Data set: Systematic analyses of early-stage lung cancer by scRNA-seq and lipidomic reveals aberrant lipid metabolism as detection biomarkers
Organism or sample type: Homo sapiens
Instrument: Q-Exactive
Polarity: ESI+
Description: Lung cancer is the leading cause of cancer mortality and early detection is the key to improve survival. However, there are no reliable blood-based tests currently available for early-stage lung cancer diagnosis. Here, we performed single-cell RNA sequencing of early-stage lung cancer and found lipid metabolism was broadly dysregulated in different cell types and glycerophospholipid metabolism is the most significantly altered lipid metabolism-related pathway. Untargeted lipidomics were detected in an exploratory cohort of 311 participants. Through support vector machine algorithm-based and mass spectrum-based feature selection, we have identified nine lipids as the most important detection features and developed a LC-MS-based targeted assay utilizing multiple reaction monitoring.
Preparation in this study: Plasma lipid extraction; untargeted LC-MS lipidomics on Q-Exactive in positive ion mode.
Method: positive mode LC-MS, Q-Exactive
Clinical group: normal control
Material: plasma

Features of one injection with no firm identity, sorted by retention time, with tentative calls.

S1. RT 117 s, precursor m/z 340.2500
strong (>30%): 59.061 85.029 [C4H5O2+] 88.113 [C5H14N+] 340.249 [C19H34NO4+ precursor]
medium (5-30%): 60.082 [C3H10N+] 67.055 [C5H7+] 81.071 [C6H9+] 91.930 95.086 [C7H11+] 97.065 [C6H9O+] 102.128 [C6H16N+] 105.070 [C8H9+] 107.086 [C8H11+] 109.102 [C8H13+] 111.045 [C6H7O2+] 113.060 [C6H9O2+] 119.086 [C9H11+] 121.101 [C9H13+] 123.042 133.065 [C9H9O+] 161.133 [C12H17+]
weak (<5%): 69.071 [C5H9+] 89.060
Which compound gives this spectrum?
The ion is C19H34NO4+. Class: Fatty Acyls. Estimated probability 0.92.

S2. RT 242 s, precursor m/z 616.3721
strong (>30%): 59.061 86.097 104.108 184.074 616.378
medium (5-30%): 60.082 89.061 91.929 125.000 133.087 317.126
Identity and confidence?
By mass alone: 104.108 C5H14NO+, 89.061 C4H9O2+, 86.097 C5H12N+, 60.082 C3H10N+, 59.061 C2H7N2+.

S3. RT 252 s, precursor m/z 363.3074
strong (>30%): 89.061 209.152 251.198
medium (5-30%): 57.071 [C4H9+] 71.086 [C5H11+] 85.102 [C6H13+] 91.932 133.086 151.097 [C6H15O4+] 195.123 [C8H19O5+] 252.202
weak (<5%): 67.055 [C5H7+] 73.029 [C3H5O2+] 123.117 [C9H15+] 150.871 239.101
Annotation?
The ion is C20H43O5+. Class: Organooxygen compounds. Estimated probability 0.90.

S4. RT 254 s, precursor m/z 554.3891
strong (>30%): 59.061 [C2H7N2+] 88.113 [C5H14N+] 104.108 [C5H14NO+] 184.074 496.341 [C24H51NO7P+ (loss of C2H6N2)]
medium (5-30%): 60.082 [C3H10N+] 73.029 [C3H5O2+] 86.097 [C5H12N+] 89.060 255.231 497.347
Best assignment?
Tentative composition C26H57N3O7P+. Estimated probability 0.72.

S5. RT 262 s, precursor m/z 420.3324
strong (>30%): 171.138 [C10H19O2+ from *CCOC(=O)C(CC)CCCC]
medium (5-30%): 57.071 [C4H9+ from *CCCC] 172.142
Which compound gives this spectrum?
[M+NH4]+ of C22H42O6, probably Triethylene glycol bis(2-ethylhexanoate), CCCCC(CC)C(=O)OCCOCCOCCOC(=O)C(CC)CCCC. Estimated probability 0.86.
Chance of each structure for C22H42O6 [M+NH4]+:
Triethylene glycol bis(2-ethylhexanoate), CCCCC(CC)C(=O)OCCOCCOCCOC(=O)C(CC)CCCC: 0.86
other: 0.14

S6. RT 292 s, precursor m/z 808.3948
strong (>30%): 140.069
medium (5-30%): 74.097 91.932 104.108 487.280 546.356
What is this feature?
By mass alone: 104.108 C5H14NO+, 74.097 C4H12N+.

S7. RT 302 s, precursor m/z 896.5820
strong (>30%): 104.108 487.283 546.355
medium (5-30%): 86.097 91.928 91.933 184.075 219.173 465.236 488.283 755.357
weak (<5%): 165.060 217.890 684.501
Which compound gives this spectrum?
By mass alone: 104.108 C5H14NO+, 86.097 C5H12N+.

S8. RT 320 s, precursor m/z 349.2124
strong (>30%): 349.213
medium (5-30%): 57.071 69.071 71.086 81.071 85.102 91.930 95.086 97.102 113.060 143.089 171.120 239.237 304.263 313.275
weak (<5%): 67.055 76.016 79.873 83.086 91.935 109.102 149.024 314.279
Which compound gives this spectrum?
By mass alone: 109.102 C8H13+, 97.102 C7H13+, 95.086 C7H11+, 85.102 C6H13+, 83.086 C6H11+, 81.071 C6H9+, 71.086 C5H11+, 69.071 C5H9+, 67.055 C5H7+, 57.071 C4H9+.

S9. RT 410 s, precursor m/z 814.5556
strong (>30%): 86.097 [C5H12N+] 91.930 194.155 [C12H20NO+] 631.492 814.560 [C42H82NNaO10P+ precursor]
medium (5-30%): 59.061 88.113 [C5H14N+] 90.977 93.874 184.074 384.745 441.158 528.461 632.496 755.485 [C39H73NaO10P+ (loss of C3H9N)] 783.577
weak (<5%): 95.126 148.964 [C3H2O5P+]
Which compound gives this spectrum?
Probably PC 34:1;O2, C42H82NO10P, as [M+Na]+. Estimated probability 0.74.

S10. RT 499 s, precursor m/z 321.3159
strong (>30%): 69.071 [C5H9+] 81.071 [C6H9+] 83.086 [C6H11+] 91.932 97.102 [C7H13+] 321.316 [C22H41O+ precursor]
medium (5-30%): 53.933 67.055 [C5H7+] 88.113 90.978 95.086 [C7H11+] 109.102 [C8H13+] 111.117 [C8H15+] 118.889 121.102 [C9H13+] 129.002 135.118 [C10H15+] 149.024 159.011 303.304
Which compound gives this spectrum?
The ion is C22H41O+. May be an in-source fragment. Estimated probability 0.93.

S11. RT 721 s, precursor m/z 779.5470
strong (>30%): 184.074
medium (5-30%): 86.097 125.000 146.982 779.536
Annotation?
Tentative composition C42H78NNaO8P+. What was isolated is the M+1 isotope of that ion. Estimated probability 0.65.

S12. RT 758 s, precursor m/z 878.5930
strong (>30%): 184.074
medium (5-30%): 86.097 [C5H12N+] 125.000 185.078 878.600 [C47H86NNaO10P+ precursor]
What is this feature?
Tentative composition C47H86NNaO10P+. This ion alone may not settle the call. Estimated probability 0.62.

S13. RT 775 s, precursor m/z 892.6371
strong (>30%): 184.074 [C5H15NO4P+]
medium (5-30%): 86.097 [C5H12N+] 125.000 [C2H6O4P+] 834.603 [C48H85NO8P+ (loss of C3H6O)]
weak (<5%): 185.077 760.579 761.588 [C46H82O6P+] 835.604
What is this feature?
Tentative composition C51H91NO9P+.

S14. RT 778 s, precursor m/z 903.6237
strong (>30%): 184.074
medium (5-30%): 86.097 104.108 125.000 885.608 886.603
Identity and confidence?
By mass alone: 104.108 C5H14NO+, 86.097 C5H12N+.

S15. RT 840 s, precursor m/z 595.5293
strong (>30%): 57.071 [C4H9+] 69.071 [C5H9+] 71.086 [C5H11+] 81.071 [C6H9+] 83.086 [C6H11+] 95.086 [C7H11+] 313.274 [C19H37O3+] 339.290 [C21H39O3+] 577.520 [C37H69O4+ (loss of H2O)]
medium (5-30%): 55.055 [C4H7+] 57.034 [C3H5O+] 59.061 67.055 [C5H7+] 79.055 [C6H7+] 85.102 [C6H13+] 91.932 93.070 [C7H9+] 97.102 [C7H13+] 107.086 [C8H11+] 109.102 [C8H13+] 111.117 [C8H15+] 121.101 [C9H13+] 123.117 [C9H15+] 135.118 [C10H15+] 149.133 [C11H17+] 239.237 [C16H31O+] 257.249 [C16H33O2+] 265.253 [C18H33O+] 314.277 340.293 578.524
What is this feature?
Likely formula C37H70O5 ([M+H]+, ion C37H71O5+). Estimated probability 1.00.

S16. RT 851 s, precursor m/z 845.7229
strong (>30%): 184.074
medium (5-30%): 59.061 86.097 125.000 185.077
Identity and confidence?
By mass alone: 86.097 C5H12N+, 59.061 C2H7N2+.
